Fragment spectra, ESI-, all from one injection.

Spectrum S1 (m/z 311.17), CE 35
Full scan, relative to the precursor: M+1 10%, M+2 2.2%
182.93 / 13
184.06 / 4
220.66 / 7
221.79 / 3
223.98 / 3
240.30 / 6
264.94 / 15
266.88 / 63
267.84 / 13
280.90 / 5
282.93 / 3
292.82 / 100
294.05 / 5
Best ion formula, uncertain: C17H27O3S-. The call may need more than this one scan. tR 304 s.

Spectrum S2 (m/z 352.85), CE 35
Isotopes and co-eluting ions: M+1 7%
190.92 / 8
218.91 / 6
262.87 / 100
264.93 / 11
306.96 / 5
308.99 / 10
Likely inorganic or metal-containing ion. A better scan would help confirm this. Confidence 0.78. tR 350 s.

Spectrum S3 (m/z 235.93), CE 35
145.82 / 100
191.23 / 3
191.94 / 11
Likely inorganic or metal-containing ion. A better scan would help confirm this. Confidence 0.78. tR 389 s.

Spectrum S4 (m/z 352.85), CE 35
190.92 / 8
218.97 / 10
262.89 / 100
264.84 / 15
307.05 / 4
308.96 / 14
Likely inorganic or metal-containing ion. A better scan would help confirm this. Confidence 0.77. tR 393 s.

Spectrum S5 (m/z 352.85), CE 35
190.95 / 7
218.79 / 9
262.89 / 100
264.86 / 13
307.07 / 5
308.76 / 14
Likely inorganic or metal-containing ion. A better scan would help confirm this. Confidence 0.78. tR 432 s.

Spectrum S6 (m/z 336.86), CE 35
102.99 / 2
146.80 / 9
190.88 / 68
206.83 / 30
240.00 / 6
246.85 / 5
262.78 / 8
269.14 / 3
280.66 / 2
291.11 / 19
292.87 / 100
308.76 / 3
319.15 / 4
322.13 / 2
Likely inorganic or metal-containing ion. A better scan would help confirm this. Confidence 0.78. tR 439 s.

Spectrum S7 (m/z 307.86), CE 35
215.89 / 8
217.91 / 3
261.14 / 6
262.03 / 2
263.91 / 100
Likely inorganic or metal-containing ion. A better scan would help confirm this. Confidence 0.78. tR 466 s.

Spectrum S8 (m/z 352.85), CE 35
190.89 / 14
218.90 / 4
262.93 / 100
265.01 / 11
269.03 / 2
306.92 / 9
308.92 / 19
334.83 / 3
Likely inorganic or metal-containing ion. A better scan would help confirm this. Confidence 0.77. tR 466 s.

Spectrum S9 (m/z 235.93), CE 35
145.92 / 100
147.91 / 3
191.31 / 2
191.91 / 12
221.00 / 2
Likely inorganic or metal-containing ion. A better scan would help confirm this. Confidence 0.78. tR 472 s.

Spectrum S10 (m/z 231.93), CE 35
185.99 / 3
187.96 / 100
Best ion formula, uncertain: C5H2N3O2S3-. A better scan would help confirm this. tR 487 s.

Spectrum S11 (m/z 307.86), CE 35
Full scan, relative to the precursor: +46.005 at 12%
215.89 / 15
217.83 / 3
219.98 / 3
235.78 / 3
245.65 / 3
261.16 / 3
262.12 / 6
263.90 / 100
Likely inorganic or metal-containing ion. A better scan would help confirm this. Confidence 0.78. tR 506 s.

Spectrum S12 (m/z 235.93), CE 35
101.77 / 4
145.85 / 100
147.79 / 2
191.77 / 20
Likely inorganic or metal-containing ion. A better scan would help confirm this. Confidence 0.78. tR 541 s.

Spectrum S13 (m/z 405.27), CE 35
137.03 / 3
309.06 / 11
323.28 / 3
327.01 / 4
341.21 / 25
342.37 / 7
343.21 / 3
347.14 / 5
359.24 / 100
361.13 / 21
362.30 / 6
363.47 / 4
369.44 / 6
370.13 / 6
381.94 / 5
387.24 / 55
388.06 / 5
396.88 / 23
Best ion formula, uncertain: C21H41O5S-. The call may need more than this one scan. tR 2914 s.

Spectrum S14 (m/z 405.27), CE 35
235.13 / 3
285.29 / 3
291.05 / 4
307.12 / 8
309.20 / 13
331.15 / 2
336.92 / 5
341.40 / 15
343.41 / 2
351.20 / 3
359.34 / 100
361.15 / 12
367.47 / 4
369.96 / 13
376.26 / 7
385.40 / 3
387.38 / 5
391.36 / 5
Best ion formula, uncertain: C21H41O5S-. The call may need more than this one scan. tR 2976 s.

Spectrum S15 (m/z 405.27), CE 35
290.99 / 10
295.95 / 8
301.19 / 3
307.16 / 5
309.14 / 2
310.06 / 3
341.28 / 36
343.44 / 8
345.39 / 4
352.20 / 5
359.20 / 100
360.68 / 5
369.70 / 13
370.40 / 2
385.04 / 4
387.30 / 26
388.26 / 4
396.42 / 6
Best ion formula, uncertain: C21H41O5S-. The call may need more than this one scan. The spectrum may be mixed. tR 3310 s.

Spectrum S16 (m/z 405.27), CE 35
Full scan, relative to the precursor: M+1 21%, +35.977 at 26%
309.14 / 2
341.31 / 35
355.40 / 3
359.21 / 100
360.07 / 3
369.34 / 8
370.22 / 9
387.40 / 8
Best ion formula, uncertain: C21H41O5S-. The call may need more than this one scan. tR 3471 s.

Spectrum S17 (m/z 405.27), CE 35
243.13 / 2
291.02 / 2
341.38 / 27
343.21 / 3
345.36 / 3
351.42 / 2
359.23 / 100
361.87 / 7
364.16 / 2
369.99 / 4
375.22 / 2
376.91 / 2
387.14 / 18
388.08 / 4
Best ion formula, uncertain: C21H41O5S-. The call may need more than this one scan. tR 3512 s.

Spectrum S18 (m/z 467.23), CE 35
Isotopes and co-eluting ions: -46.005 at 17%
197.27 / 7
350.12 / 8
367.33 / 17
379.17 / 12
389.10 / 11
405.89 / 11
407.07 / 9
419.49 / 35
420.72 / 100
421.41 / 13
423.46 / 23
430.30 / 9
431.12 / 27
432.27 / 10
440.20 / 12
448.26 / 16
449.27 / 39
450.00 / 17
Best ion formula, uncertain: C24H35O9-. The call may need more than this one scan. tR 3690 s.

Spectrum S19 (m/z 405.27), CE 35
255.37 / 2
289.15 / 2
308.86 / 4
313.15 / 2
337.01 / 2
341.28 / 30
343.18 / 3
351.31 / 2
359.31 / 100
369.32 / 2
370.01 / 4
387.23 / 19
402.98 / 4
Best ion formula, uncertain: C21H41O5S-. The call may need more than this one scan. tR 3698 s.

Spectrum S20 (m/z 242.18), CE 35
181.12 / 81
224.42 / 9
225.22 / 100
Best ion formula, uncertain: C13H24NO3-. The call may need more than this one scan. tR 3730 s.

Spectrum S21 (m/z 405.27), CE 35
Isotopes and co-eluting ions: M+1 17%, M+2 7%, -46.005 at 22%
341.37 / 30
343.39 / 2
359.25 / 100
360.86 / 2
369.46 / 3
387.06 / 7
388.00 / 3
Best ion formula, uncertain: C21H41O5S-. The call may need more than this one scan. tR 3999 s.

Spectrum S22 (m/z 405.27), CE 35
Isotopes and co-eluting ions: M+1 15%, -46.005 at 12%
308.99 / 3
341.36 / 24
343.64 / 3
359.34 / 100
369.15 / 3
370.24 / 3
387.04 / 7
Best ion formula, uncertain: C21H41O5S-. The call may need more than this one scan. tR 4036 s.

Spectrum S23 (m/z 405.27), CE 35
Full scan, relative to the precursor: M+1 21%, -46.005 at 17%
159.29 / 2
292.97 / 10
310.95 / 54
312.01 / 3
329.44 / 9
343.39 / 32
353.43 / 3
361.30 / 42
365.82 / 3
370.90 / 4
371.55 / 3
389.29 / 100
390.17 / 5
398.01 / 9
Best ion formula, uncertain: C21H41O5S-. The call may need more than this one scan. tR 4138 s.

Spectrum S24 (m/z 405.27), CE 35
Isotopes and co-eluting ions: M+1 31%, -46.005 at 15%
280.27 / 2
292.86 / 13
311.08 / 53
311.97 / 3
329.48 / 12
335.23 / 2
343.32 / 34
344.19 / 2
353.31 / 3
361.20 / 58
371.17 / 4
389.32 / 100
Best ion formula, uncertain: C21H41O5S-. The call may need more than this one scan. tR 4169 s.

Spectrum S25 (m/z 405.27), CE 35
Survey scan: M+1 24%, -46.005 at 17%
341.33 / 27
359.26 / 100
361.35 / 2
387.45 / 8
Best ion formula, uncertain: C21H41O5S-. The call may need more than this one scan. tR 4291 s.

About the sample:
Instrument: LTQ-FT (Thermo Fisher Scientific)
Sample: a blank or control run
Title: LC-MS analysis of parsley
